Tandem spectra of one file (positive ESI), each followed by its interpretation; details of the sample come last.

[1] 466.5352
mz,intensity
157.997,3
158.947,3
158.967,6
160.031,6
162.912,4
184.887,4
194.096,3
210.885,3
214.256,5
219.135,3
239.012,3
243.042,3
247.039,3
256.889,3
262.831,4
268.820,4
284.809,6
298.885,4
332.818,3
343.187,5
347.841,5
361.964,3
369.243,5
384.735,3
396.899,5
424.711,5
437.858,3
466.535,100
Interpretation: Best ion formula, uncertain: C32H68N+. RT = 754 s

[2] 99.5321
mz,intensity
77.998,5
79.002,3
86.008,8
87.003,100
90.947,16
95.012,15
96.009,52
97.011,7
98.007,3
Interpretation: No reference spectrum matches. No formula scored well. RT = 899 s

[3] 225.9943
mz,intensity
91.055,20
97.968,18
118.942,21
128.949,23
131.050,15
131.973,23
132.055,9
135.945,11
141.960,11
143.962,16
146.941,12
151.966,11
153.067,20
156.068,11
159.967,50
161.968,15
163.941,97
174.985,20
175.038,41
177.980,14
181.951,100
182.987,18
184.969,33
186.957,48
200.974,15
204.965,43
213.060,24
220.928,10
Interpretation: Reads as inorganic or metal-containing ion. This scan alone may not settle the call. Estimated probability 0.78. RT = 900 s

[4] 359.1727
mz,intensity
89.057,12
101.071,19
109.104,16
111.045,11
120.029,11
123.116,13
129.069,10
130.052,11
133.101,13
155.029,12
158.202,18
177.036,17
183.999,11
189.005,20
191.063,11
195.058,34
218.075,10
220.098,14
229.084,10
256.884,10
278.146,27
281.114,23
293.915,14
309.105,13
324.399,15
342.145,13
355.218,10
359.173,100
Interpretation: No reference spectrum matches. No formula scored well. Mass differences fit NH3 to 342.145. Low-mass fragments fit 133.101 C10H13+, 101.071 C4H9N2O+. RT = 402 s

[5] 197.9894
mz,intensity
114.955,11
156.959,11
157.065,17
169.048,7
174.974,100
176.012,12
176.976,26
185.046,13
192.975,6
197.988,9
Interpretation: Reads as inorganic or metal-containing ion. Estimated probability 0.80. RT = 594 s

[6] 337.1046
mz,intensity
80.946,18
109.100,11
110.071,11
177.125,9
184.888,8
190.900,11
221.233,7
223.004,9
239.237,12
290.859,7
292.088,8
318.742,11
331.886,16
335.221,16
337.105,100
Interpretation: Best ion formula, uncertain: C20H17O5+. May be an in-source fragment. RT = 763 s

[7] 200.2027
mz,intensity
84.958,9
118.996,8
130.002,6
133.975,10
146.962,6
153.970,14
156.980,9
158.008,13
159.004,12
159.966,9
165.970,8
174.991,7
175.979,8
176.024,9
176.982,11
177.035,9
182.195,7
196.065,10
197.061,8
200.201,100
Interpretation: Best ion formula, uncertain: C12H26NO+. This scan alone may not settle the call. RT = 493 s

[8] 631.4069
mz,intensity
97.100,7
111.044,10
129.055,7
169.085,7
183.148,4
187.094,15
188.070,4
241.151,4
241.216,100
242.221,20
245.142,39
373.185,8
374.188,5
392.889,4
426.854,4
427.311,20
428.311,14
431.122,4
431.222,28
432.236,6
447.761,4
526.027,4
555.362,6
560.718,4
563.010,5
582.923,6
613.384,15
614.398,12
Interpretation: Composition C33H59O11+; not identified further. This ion alone may not settle the call. RT = 602 s

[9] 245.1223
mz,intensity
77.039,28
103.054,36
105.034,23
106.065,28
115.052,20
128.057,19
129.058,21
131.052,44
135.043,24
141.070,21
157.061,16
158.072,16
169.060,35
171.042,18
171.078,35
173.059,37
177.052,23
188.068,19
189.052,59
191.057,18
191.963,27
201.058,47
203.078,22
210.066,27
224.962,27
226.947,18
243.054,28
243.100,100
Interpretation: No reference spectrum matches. No formula scored well. RT = 899 s

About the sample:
Organism or sample type: Citrus sinensis
Mass spectrometer: maXis 4G
Preparation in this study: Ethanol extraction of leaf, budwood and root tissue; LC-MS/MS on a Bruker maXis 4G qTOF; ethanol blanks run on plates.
Sample: disease rating: 4.5; genotype: rootstock Sour Orange; material: Budwood; health: Sick; setting: orchard grove; strain: Parson Brown scion; extract: ethanol
Data set: UCR citrus survivor study orchard samples 2016 2017
Keywords: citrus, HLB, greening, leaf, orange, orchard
